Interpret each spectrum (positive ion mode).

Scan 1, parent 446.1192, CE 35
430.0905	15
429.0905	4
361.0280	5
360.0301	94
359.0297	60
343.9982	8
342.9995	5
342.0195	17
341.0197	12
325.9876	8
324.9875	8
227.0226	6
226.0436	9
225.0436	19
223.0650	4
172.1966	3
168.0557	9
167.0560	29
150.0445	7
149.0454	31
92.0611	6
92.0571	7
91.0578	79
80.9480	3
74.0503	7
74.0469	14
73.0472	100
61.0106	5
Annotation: Likely siloxane background ion. Estimated probability 0.95. Observed at 7.6 min.

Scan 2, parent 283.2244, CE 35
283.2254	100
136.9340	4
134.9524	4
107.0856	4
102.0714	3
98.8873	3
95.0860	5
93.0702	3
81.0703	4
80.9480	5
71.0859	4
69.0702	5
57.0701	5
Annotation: C15H32NaO3+; most likely C15H32O3 as [M+Na]+. No structure assigned. Class: Organooxygen compounds. Another ion of the same compound would help confirm this. Estimated probability 0.90. Observed at 7.6 min.
Peak assignments: 57.0701 C4H9+; 69.0702 C5H9+; 71.0859 C5H11+; 81.0703 C6H9+; 93.0702 C7H9+; 95.0860 C7H11+; 107.0856 C8H11+; 283.2254 C15H32NaO3+ (precursor)

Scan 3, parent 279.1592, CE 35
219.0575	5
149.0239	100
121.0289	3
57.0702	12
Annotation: Likely Dibutyl phthalate, CCCCOC(=O)c1ccccc1C(=O)OCCCC or a close isomer (C16H22O4, [M+H]+). Class: Benzene and substituted derivatives. Estimated probability 0.82. Observed at 7.6 min.
Peak assignments: 57.0702 C4H9+; 149.0239 C8H5O3+
Possible structures for C16H22O4 [M+H]+ (probability): Dibutyl phthalate, CCCCOC(=O)c1ccccc1C(=O)OCCCC, p=82%; Diisobutyl phthalate, CC(C)COC(=O)c1ccccc1C(=O)OCC(C)C, p=6%; something else, p=12%

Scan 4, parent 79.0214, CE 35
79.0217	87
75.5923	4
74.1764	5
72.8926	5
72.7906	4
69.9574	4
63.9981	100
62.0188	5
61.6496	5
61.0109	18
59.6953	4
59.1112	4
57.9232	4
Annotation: [M+H]+ of C2H6OS, probably Dimethyl sulfoxide, C[S+](C)[O-]. A better scan would help confirm this. Estimated probability 0.84. Observed at 7.6 min.
Peak assignments: 61.0109 C2H5S+ loss of H2O; 79.0217 C2H7OS+ (precursor)
Possible structures for C2H6OS [M+H]+ (probability): Dimethyl sulfoxide, C[S+](C)[O-], p=84%; something else, p=16%

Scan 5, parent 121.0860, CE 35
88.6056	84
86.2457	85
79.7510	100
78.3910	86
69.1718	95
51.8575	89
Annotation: Best ion formula, uncertain: C5H13O3+. A better scan would help confirm this. Much of the strong signal is not assigned to this ion. The spectrum may be mixed. Observed at 7.6 min.

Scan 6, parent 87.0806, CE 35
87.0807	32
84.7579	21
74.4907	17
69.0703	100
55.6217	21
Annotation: Composition C5H11O+; not identified further. A better scan would help confirm this. Estimated probability 0.98. Observed at 7.6 min.
Peak assignments: 69.0703 C5H9+ loss of H2O; 87.0807 C5H11O+ (precursor)
Possible structures for C5H10O [M+H]+ (probability): Cyclopentanol, OC1CCCC1, p=28%; 2-methyl-3-buten-2-ol, C=CC(C)(C)O, p=5%; 3-Methyl-3-buten-2-ol, (R)-, C=C(C)C(C)O, p=3%; something else, p=64%

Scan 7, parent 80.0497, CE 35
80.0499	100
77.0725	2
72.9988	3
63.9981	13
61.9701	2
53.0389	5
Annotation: Best ion formula, uncertain: C5H6N+. Observed at 7.6 min.

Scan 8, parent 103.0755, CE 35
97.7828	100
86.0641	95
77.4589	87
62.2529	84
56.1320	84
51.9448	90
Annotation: Best ion formula, uncertain: C5H11O2+. A better scan would help confirm this. Much of the strong signal is not assigned to this ion. Observed at 7.7 min.

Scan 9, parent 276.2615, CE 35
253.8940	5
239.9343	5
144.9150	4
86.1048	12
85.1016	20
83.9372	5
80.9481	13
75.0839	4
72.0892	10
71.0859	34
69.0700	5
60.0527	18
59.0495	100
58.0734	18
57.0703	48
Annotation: C16H35O3+; most likely C16H34O3 as [M+H]+. No structure assigned. The selected precursor is its M+1 isotope peak. Estimated probability 0.92. Observed at 7.7 min.

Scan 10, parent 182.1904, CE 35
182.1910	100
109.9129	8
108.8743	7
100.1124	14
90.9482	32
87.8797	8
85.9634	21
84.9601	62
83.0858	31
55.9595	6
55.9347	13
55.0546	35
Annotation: Composition C12H24N+; not identified further. Observed at 7.7 min.

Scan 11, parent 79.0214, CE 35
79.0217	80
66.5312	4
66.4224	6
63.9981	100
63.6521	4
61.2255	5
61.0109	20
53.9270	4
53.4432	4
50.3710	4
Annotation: Likely Dimethyl sulfoxide, C[S+](C)[O-] or a close isomer (C2H6OS, [M+H]+). Class: Sulfoxides. Estimated probability 0.84. Observed at 7.7 min.
Peak assignments: 61.0109 C2H5S+ loss of H2O; 79.0217 C2H7OS+ (precursor)
Possible structures for C2H6OS [M+H]+ (probability): Dimethyl sulfoxide, C[S+](C)[O-], p=39%; 2-Mercaptoethanol, OCCS, p=11%; 1-sulfanylethanol, CC(O)S, p=3%; something else, p=47%

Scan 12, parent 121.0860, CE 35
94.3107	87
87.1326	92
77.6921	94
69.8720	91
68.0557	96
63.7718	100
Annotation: Best ion formula, uncertain: C5H13O3+. A better scan would help confirm this. Much of the strong signal is not assigned to this ion. The spectrum may be mixed. Observed at 7.7 min.

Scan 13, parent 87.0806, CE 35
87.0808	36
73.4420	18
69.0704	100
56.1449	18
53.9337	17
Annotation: Composition C5H11O+; not identified further. Estimated probability 1.00. Observed at 7.7 min.
Peak assignments: 69.0704 C5H9+ loss of H2O; 87.0808 C5H11O+ (precursor)
Possible structures for C5H10O [M+H]+ (probability): Cyclopentanol, OC1CCCC1, p=7%; 2-methyl-3-buten-2-ol, C=CC(C)(C)O, p=5%; something else, p=88%

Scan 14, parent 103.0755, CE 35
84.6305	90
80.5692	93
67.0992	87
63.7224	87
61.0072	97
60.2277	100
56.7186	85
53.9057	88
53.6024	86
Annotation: C5H11O2+; most likely C5H10O2 as [M+H]+. No structure assigned. Much of the strong signal is not assigned to this ion. Observed at 7.7 min.

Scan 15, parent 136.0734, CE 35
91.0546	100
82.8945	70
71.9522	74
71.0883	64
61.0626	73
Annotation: Composition C6H11NNaO+; not identified further. Another ion of the same compound would help confirm this. Observed at 7.7 min.

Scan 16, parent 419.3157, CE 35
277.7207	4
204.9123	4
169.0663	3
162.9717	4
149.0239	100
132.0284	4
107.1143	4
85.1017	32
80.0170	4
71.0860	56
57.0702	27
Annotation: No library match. Tentative formulas, best first: C26H43O4+, score 0.88. Top candidate: [M+H]+ of C26H42O4. Assuming C26H43O4+: assigned ions: 149.0239 C8H5O3+, 85.1017 C6H13+, 71.0860 C5H11+, 57.0702 C4H9+. Observed at 7.8 min.

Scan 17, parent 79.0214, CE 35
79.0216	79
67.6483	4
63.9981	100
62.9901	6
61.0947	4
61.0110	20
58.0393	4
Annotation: Best structure, with high confidence: Dimethyl sulfoxide, C[S+](C)[O-] (C2H6OS, [M+H]+). Estimated probability 0.91. Observed at 7.8 min.
Peak assignments: 61.0110 C2H5S+ loss of H2O; 62.9901 CH3OS+ loss of CH4; 79.0216 C2H7OS+ (precursor)
Possible structures for C2H6OS [M+H]+ (probability): Dimethyl sulfoxide, C[S+](C)[O-], p=91%; something else, p=9%

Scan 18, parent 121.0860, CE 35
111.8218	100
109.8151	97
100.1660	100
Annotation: Best ion formula, uncertain: C5H13O3+. A better scan would help confirm this. Much of the strong signal is not assigned to this ion. Observed at 7.8 min.

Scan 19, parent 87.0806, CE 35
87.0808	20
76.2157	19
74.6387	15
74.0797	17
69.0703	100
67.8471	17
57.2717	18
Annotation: Composition C5H11O+; not identified further. Estimated probability 1.00. Observed at 7.8 min.
Peak assignments: 69.0703 C5H9+ loss of H2O; 87.0808 C5H11O+ (precursor)
Possible structures for C5H10O [M+H]+ (probability): Cyclopentanol, OC1CCCC1, p=7%; 2-methyl-3-buten-2-ol, C=CC(C)(C)O, p=7%; something else, p=86%

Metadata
Sample origin: Vibrio cholerae
MS platform: Thermo Fusion Orbitrap
Sample metadata: method: rp pos; strain: N16961 background; material: bacterial cells; sample source: Bacterial origin; factor: mutanat
Study: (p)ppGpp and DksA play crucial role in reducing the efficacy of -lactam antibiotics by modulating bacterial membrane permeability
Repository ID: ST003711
